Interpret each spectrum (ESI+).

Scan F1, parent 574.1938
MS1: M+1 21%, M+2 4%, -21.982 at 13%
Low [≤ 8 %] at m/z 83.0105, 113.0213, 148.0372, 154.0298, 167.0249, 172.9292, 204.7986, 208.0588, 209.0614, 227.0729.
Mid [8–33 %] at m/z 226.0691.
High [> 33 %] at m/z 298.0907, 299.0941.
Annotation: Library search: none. Ranked ion formulas (unconfirmed): C23H37NNaO12S+ 0.09. It comes off at 265 s. CE 35.

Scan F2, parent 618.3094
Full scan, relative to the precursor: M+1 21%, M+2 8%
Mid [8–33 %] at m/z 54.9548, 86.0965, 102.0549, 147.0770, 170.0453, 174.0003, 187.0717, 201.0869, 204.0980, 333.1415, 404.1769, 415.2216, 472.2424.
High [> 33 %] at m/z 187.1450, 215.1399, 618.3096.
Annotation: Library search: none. Ranked ion formulas (unconfirmed): C25H44N7O11+ 0.09. Fragments with one fitting formula: 147.0770 C5H11N2O3+, 102.0549 C4H8NO2+, 86.0965 C5H12N+. It comes off at 292 s. CE 35.

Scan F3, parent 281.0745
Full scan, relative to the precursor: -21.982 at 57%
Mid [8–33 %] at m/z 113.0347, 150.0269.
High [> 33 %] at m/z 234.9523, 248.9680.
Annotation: Ion formula C10H14N2NaO6+; adduct and structure open. Another ion of the same compound would help confirm this. Much of the strong signal is not assigned to this ion. It comes off at 270 s. CE 35.

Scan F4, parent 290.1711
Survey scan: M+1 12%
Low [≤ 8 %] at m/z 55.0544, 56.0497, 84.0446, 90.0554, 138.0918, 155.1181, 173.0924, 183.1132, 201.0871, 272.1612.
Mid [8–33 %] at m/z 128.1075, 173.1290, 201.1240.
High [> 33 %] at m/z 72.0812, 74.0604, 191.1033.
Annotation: [M+H]+ of C12H23N3O5; a weak lead is Val-Thr-Ala, CC(NC(=O)C(NC(=O)C(N)C(C)C)C(C)O)C(=O)O or something close to it. Estimated probability 0.51. It comes off at 253 s. CE 35.
Possible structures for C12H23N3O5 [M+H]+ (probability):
  Val-Thr-Ala, CC(NC(=O)C(NC(=O)C(N)C(C)C)C(C)O)C(=O)O (0.41)
  none of these (0.59)
Assigned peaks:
  55.0544 C4H7+
  56.0497 C3H6N+
  72.0812 C4H10N+
  74.0604 C3H8NO+
  128.1075 C7H14NO+ (C5H10N2O4 lost)
  138.0918 C8H12NO+ (C4H12N2O4 lost)
  173.0924 C7H13N2O3+ (C5H11NO2 lost)
  173.1290 C8H17N2O2+ (C4H7NO3 lost)
  191.1033 C7H15N2O4+ (C5H9NO lost)
  201.1240 C9H17N2O3+ (C3H7NO2 lost)
  272.1612 C12H22N3O4+ (H2O lost)

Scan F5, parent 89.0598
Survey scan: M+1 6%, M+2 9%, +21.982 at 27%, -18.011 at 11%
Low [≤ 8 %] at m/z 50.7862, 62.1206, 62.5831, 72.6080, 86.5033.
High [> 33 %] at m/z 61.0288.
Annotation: Ion formula C4H9O2+; adduct and structure open. A better scan would help confirm this. Estimated probability 0.98. It comes off at 231 s. CE 35.
Possible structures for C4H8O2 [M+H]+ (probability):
  Ethyl acetate, CCOC(C)=O (0.27)
  none of these (0.73)
Assigned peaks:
  61.0288 C2H5O2+ (C2H4 lost)

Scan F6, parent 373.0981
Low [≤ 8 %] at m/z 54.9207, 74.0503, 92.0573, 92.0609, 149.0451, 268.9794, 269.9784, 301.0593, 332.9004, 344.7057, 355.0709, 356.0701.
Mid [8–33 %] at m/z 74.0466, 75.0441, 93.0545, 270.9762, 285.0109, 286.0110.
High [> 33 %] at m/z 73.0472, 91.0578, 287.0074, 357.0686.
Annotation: Likely siloxane background ion. Estimated probability 0.95. It comes off at 198 s. CE 35.

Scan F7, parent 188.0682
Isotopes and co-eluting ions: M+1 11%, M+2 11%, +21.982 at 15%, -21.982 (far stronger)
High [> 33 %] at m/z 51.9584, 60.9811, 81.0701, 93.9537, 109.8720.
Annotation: Ion formula C9H11NNaO2+; adduct and structure open. Another ion of the same compound would help confirm this. Much of the strong signal is not assigned to this ion. It comes off at 273 s. CE 35.

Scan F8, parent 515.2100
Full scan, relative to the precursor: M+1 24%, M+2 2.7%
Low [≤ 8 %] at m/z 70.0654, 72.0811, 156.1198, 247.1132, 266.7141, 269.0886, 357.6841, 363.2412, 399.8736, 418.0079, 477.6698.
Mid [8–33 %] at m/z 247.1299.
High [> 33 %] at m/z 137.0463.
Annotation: Best ion formula, uncertain: C20H31N6O10+. Another ion of the same compound would help confirm this. Estimated probability 0.51. It comes off at 237 s. CE 35.
Assigned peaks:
  72.0811 C4H10N+
  137.0463 C5H5N4O+
  247.1299 C10H19N2O5+

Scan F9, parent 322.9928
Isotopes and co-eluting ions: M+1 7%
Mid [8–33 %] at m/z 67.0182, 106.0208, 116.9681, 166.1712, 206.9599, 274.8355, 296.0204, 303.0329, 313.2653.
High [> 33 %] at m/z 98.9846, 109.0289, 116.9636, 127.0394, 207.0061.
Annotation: Ion formula C6H13O11P2+; adduct and structure open. Another ion of the same compound would help confirm this. It comes off at 59 s. CE 35.

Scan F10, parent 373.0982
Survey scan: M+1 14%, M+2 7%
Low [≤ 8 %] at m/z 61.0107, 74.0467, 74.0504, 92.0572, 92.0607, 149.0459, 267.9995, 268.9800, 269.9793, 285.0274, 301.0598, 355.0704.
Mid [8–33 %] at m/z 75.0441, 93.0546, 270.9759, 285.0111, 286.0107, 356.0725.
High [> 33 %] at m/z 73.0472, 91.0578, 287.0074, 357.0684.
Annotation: Likely siloxane background ion. Estimated probability 0.95. It comes off at 140 s. CE 35.

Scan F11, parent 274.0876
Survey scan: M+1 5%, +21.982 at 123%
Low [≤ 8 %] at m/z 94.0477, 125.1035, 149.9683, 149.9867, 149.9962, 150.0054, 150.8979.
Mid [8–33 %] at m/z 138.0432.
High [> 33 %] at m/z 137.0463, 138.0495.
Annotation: Ion formula C10H9N8O2+; adduct and structure open. The selected precursor is its M+1 isotope peak. Estimated probability 0.96. It comes off at 103 s. CE 35.

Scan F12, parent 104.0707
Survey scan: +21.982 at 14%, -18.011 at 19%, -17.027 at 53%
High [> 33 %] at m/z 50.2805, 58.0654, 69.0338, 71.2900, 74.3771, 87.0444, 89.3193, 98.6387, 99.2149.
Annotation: Ion C4H10NO2+, likely [M+H]+ of C4H9NO2; structure open. Much of the strong signal is not assigned to this ion. It comes off at 46 s. CE 35.

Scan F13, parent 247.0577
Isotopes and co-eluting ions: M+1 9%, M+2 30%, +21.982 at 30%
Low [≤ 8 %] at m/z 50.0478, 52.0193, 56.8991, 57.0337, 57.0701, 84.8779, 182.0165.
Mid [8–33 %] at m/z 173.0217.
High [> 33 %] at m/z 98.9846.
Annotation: [M+H]+ of C6H15O8P, probably glycero-3-phospho-(1'-glycerol), O=P(O)(OCC(O)CO)OCC(O)CO. Estimated probability 0.71. It comes off at 46 s. CE 35.
Possible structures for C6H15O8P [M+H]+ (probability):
  glycero-3-phospho-(1'-glycerol), O=P(O)(OCC(O)CO)OCC(O)CO (0.71)
  O=P(O)(OCC(O)CO)OC(CO)CO (0.04)
  none of these (0.25)
Assigned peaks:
  57.0337 C3H5O+ (C3H11O7P lost)
  98.9846 H4O4P+ (C6H12O4 lost)
  173.0217 C3H10O6P+ (C3H6O2 lost)

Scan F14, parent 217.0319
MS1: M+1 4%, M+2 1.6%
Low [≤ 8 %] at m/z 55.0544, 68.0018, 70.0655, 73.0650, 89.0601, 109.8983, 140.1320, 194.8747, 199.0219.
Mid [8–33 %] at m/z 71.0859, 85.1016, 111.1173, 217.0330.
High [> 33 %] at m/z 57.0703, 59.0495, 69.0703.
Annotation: Best ion formula, uncertain: C6H10NaO7+. This spectrum alone may not be enough to confirm it. Estimated probability 0.79. It comes off at 55 s. CE 35.
Possible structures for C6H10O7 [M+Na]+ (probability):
  2,3,4,5-tetrahydroxy-6-oxohexanoic acid, O=CC(O)C(O)C(O)C(O)C(=O)O (0.20)
  Glucuronic acid, O=C(O)C1OC(O)C(O)C(O)C1O (0.06)
  2,3,4-trihydroxy-5-(hydroxymethyl)oxolane-2-carboxylic acid, O=C(O)C1(O)OC(CO)C(O)C1O (0.05)
  beta-fructuronic acid, O=C(O)C1OC(O)(CO)C(O)C1O (0.03)
  none of these (0.66)
Assigned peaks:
  55.0544 C4H7+ (C2H3NaO7 lost)
  59.0495 C3H7O+ (C3H3NaO6 lost)
  89.0601 C4H9O2+ (C2HNaO5 lost)
  199.0219 C6H8NaO6+ (H2O lost)
  217.0330 precursor

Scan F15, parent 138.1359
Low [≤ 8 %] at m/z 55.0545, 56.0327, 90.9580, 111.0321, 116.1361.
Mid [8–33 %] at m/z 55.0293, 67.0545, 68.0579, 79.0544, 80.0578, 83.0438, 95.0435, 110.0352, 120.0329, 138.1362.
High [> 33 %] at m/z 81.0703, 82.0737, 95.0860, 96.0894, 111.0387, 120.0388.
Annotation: Ion formula C10H17+; adduct and structure open. The selected precursor is its M+1 isotope peak. The spectrum may be mixed. It comes off at 103 s. CE 35.

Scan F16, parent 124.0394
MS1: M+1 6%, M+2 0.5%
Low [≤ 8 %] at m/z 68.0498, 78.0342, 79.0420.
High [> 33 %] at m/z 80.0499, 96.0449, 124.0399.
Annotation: [M+H]+ of C6H5NO2, probably nicotinic acid, O=C(O)c1cccnc1. Likely class: Pyridines and derivatives. Estimated probability 0.75. It comes off at 84 s. CE 35.
Possible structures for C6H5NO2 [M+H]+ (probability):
  nicotinic acid, O=C(O)c1cccnc1 (0.75)
  Isonicotinic acid, O=C(O)c1ccncc1 (0.07)
  1,4-dihydrofuro[3,4-b]pyrrol-6-one, O=C1OCc2cc[nH]c21 (0.03)
  none of these (0.15)
Assigned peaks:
  68.0498 C4H6N+ (C2O2 lost)
  80.0499 C5H6N+ (CO2 lost)
  96.0449 C5H6NO+ (CO lost)
  124.0399 precursor

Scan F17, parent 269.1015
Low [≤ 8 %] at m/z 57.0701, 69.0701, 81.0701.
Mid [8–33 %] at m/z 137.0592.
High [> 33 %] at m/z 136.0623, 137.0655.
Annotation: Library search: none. Formula: undetermined. Fragments with one fitting formula: 136.0623 C5H6N5+. The spectrum may be mixed. It comes off at 225 s. CE 35.

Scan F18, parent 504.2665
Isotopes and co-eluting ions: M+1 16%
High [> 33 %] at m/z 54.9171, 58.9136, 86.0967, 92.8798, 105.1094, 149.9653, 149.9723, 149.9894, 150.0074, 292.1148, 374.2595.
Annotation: Ion formula C21H38N5O9+; adduct and structure open. A better scan would help confirm this. It comes off at 291 s. CE 35.

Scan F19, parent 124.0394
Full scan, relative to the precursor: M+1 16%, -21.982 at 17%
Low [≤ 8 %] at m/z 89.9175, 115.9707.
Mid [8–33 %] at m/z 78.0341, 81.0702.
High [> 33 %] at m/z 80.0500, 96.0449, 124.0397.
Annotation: [M+H]+ of C6H5NO2, probably nicotinic acid, O=C(O)c1cccnc1. Likely class: Pyridines and derivatives. Estimated probability 0.73. It comes off at 217 s. CE 35.
Possible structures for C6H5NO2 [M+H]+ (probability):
  nicotinic acid, O=C(O)c1cccnc1 (0.73)
  Isonicotinic acid, O=C(O)c1ccncc1 (0.07)
  1,4-dihydrofuro[3,4-b]pyrrol-6-one, O=C1OCc2cc[nH]c21 (0.03)
  none of these (0.17)
Assigned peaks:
  78.0341 C5H4N+ (CH2O2 lost)
  80.0500 C5H6N+ (CO2 lost)
  96.0449 C5H6NO+ (CO lost)
  124.0397 precursor

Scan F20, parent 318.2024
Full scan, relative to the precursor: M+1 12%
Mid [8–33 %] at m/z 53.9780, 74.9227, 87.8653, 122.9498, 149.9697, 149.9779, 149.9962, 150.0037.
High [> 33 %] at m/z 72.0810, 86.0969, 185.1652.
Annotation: Best ion formula, uncertain: C14H28N3O5+. Estimated probability 0.76. It comes off at 281 s. CE 35.
Possible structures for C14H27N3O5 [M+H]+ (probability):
  Leu-Val-Ser, CC(C)CC(N)C(=O)NC(C(=O)NC(CO)C(=O)O)C(C)C (0.13)
  Val-Ile-Ser, CCC(C)C(NC(=O)C(N)C(C)C)C(=O)NC(CO)C(=O)O (0.10)
  Val-Leu-Ser, CC(C)CC(NC(=O)C(N)C(C)C)C(=O)NC(CO)C(=O)O (0.09)
  Ile-Val-Ser, CCC(C)C(N)C(=O)NC(C(=O)NC(CO)C(=O)O)C(C)C (0.03)
  none of these (0.65)
Assigned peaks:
  72.0810 C4H10N+
  86.0969 C5H12N+
  185.1652 C10H21N2O+ (C4H7NO4 lost)

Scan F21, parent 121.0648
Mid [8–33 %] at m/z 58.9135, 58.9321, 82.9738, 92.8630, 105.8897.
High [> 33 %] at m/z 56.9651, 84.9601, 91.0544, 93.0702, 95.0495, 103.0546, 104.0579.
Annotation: Ion formula C8H9O+; adduct and structure open. The spectrum may be mixed. It comes off at 272 s. CE 35.

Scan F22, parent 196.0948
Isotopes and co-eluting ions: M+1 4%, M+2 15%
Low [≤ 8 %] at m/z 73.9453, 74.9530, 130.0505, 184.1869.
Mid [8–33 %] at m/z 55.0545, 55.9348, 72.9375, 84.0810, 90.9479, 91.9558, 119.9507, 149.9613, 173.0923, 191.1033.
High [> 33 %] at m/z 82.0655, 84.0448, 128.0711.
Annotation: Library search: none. Formula: undetermined. Fragments with one fitting formula: 130.0505 C5H8NO3+, 128.0711 C6H10NO2+, 84.0810 C5H10N+, 84.0448 C4H6NO+, 82.0655 C5H8N+, 55.0545 C4H7+. It comes off at 50 s. CE 35.

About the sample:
Species: Vibrio cholerae
MS platform: Thermo Fusion Orbitrap
Strain: N16961 background
Material: bacterial cells
Method: rp pos
Sample: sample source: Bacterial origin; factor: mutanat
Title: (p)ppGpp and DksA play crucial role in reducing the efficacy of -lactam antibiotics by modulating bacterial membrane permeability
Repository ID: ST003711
